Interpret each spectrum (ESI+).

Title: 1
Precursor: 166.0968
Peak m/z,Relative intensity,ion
124.085,100,C6H10N3+ (loss of C2H2O)
166.097,50,C8H12N3O+ precursor
107.061,14,C6H7N2+ (loss of C2H5NO)
125.062,12,
149.080,11,
120.076,11,
120.050,10,
122.062,10,
125.086,9,
147.089,8,
84.959,6,
125.988,6,
151.959,5,
Result: Likely formula C8H11N3O ([M+H]+, ion C8H12N3O+). A better scan would help confirm this. RT 367 s.

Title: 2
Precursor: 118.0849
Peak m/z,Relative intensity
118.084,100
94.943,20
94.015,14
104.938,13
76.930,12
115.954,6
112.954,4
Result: Reads as inorganic or metal-containing ion. A better scan would help confirm this. RT 383 s.

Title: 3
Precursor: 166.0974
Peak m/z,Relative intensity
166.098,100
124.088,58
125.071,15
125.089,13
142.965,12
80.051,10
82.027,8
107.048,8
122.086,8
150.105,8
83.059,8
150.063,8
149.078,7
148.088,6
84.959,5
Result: The ion is C8H12N3O+. A better scan would help confirm this. RT 399 s.

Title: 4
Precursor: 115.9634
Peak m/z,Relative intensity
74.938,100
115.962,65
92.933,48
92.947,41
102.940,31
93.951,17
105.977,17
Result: Reads as inorganic or metal-containing ion. A better scan would help confirm this. RT 402 s.

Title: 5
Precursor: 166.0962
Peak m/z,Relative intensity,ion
124.085,100,C6H10N3+ (loss of C2H2O)
166.096,83,C8H12N3O+ precursor
125.084,10,
84.042,8,
107.063,7,
148.093,6,
84.056,6,C3H6N3+ (loss of C5H6O)
119.061,5,C7H7N2+ (loss of CH5NO)
109.076,4,C6H9N2+ (loss of C2H3NO)
122.071,4,C6H8N3+ (loss of C2H4O)
147.052,4,
151.115,4,
Result: Best ion formula, uncertain: C8H12N3O+. A better scan would help confirm this. RT 430 s.
Candidates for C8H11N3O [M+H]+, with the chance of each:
N-(2,5-dimethylpyrimidin-4-yl)acetamide, CC(=O)Nc1nc(C)ncc1C (in silico) 0.04
N-(2,6-dimethylpyrimidin-4-yl)acetamide, CC(=O)Nc1cc(C)nc(C)n1 (in silico) 0.03
N-(4,6-dimethylpyrimidin-2-yl)acetamide, CC(=O)Nc1nc(C)cc(C)n1 0.03
other 0.90

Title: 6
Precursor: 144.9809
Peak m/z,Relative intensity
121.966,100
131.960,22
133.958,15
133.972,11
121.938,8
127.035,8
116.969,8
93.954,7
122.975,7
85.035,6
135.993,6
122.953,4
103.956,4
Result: Reads as inorganic or metal-containing ion. RT 448 s.

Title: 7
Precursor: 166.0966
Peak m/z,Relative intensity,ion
166.098,100,C8H12N3O+ precursor
124.085,97,C6H10N3+ (loss of C2H2O)
84.043,14,C4H6NO+ (loss of C4H6N2)
120.050,7,
109.040,7,C5H5N2O+ (loss of C3H7N)
126.053,6,
149.078,6,
137.110,5,
139.092,5,
83.060,5,C4H7N2+ (loss of C4H5NO)
121.078,5,
136.098,5,
129.072,4,
108.060,4,
142.978,4,
Result: Likely formula C8H11N3O ([M+H]+, ion C8H12N3O+). A better scan would help confirm this. RT 461 s.
Candidates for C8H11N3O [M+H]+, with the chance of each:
CC(=O)Nc1cnc(C)nc1C (in silico) 0.07
N-(2,5-dimethylpyrimidin-4-yl)acetamide, CC(=O)Nc1nc(C)ncc1C (in silico) 0.06
N-(4,6-dimethylpyrimidin-2-yl)acetamide, CC(=O)Nc1nc(C)cc(C)n1 0.05
1-(4,6-dimethyl-1,3,5-triazin-2-yl)propan-2-one, CC(=O)Cc1nc(C)nc(C)n1 0.05
other 0.77

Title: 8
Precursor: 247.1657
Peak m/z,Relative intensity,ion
124.086,100,C6H10N3+
153.982,11,
247.165,10,C12H19N6+ precursor
136.973,9,
181.967,6,
120.080,6,C8H10N+
125.091,6,
136.084,6,
107.965,5,
152.052,5,
189.117,5,
Result: Best ion formula, uncertain: C12H19N6+. A better scan would help confirm this. RT 470 s.

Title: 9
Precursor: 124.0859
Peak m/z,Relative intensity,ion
124.085,100,C6H10N3+ precursor
83.060,5,C4H7N2+ (loss of C2H3N)
107.062,1,
80.063,1,
85.039,1,
101.950,1,
Result: Best ion formula, uncertain: C6H10N3+. RT 473 s.

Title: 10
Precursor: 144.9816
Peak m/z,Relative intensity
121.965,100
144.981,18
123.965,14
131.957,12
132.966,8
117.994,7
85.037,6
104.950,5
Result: Reads as inorganic or metal-containing ion. RT 480 s.

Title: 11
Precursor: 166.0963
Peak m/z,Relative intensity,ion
166.095,100,C8H12N3O+ precursor
124.085,44,C6H10N3+ (loss of C2H2O)
84.043,9,C4H6NO+ (loss of C4H6N2)
125.084,8,
125.065,6,
123.088,5,
148.084,5,
106.061,4,
107.060,4,C6H7N2+ (loss of C2H5NO)
151.075,4,
149.084,3,
136.967,3,
83.061,3,C4H7N2+ (loss of C4H5NO)
121.072,3,
150.087,3,
85.047,3,
96.078,3,
125.112,2,
Result: Likely formula C8H11N3O ([M+H]+, ion C8H12N3O+). A better scan would help confirm this. RT 492 s.
Candidates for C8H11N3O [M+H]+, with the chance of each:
N-(2,5-dimethylpyrimidin-4-yl)acetamide, CC(=O)Nc1nc(C)ncc1C (in silico) 0.08
CC(=O)Nc1cnc(C)nc1C (in silico) 0.04
CC(=O)Nc1nc(C)cnc1C (in silico) 0.03
other 0.85

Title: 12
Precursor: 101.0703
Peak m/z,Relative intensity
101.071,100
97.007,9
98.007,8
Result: Best ion formula, uncertain: C4H9N2O+. A better scan would help confirm this. RT 493 s.

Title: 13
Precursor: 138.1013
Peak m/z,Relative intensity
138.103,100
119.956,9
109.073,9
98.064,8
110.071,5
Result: Best ion formula, uncertain: C7H12N3+. A better scan would help confirm this. RT 494 s.

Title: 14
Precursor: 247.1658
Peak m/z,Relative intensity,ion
124.086,100,C6H10N3+
148.088,19,
107.965,13,
165.116,12,
206.133,10,
125.093,8,
83.061,7,C4H7N2+
201.080,6,
122.070,6,C6H8N3+
150.066,6,
138.984,6,
205.130,6,
162.909,5,
181.988,5,
123.839,5,
112.049,4,
207.128,4,
162.861,4,
177.101,4,
191.967,4,
Result: The ion is C12H19N6+. A better scan would help confirm this. RT 503 s.

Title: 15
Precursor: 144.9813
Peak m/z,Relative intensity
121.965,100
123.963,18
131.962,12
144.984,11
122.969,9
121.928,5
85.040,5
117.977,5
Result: Reads as inorganic or metal-containing ion. RT 512 s.

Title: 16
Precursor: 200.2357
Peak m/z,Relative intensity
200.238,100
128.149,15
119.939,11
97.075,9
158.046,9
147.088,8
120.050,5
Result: Best ion formula, uncertain: C13H30N+. A better scan would help confirm this. RT 517 s.

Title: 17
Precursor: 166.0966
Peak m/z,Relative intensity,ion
166.097,100,C8H12N3O+ precursor
124.086,95,C6H10N3+ (loss of C2H2O)
125.082,15,
148.088,8,C8H10N3+ (loss of H2O)
81.045,8,C4H5N2+ (loss of C4H7NO)
84.046,8,
Result: Likely formula C8H11N3O ([M+H]+, ion C8H12N3O+). RT 526 s.
Candidates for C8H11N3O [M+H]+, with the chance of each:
CC(=O)Nc1ccc(C)c(N)n1 (in silico) 0.08
CC(=O)Nc1cc(C)cc(N)n1 (in silico) 0.04
CC(=O)Nc1nc(N)ccc1C (in silico) 0.03
other 0.85

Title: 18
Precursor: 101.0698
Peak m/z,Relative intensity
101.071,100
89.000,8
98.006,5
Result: Best ion formula, uncertain: C4H9N2O+. A better scan would help confirm this. RT 528 s.

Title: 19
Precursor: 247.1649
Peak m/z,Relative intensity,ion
124.088,100,C6H10N3+
148.089,27,
207.131,12,
125.092,9,
165.116,9,
232.151,9,
153.100,8,
173.067,8,
161.004,7,
166.042,7,
84.043,7,
118.967,6,
147.089,6,C9H11N2+
82.945,6,
90.972,6,
189.098,6,
91.054,6,C7H7+
107.060,6,C6H7N2+
204.173,6,
80.945,5,
188.115,5,C11H14N3+ (loss of CH5N3)
206.136,5,
230.143,5,
181.975,5,
190.128,5,
189.119,4,
Result: Best ion formula, uncertain: C12H19N6+. A better scan would help confirm this. RT 533 s.

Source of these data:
Study organism: Escherichia coli
Mass spectrometer: maXis 4G
Study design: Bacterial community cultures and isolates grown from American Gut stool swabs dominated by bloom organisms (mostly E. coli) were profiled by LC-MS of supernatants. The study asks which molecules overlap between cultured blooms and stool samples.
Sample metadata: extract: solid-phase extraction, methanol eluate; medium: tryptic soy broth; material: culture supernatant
Dataset: AMG Bloom Attack
MassIVE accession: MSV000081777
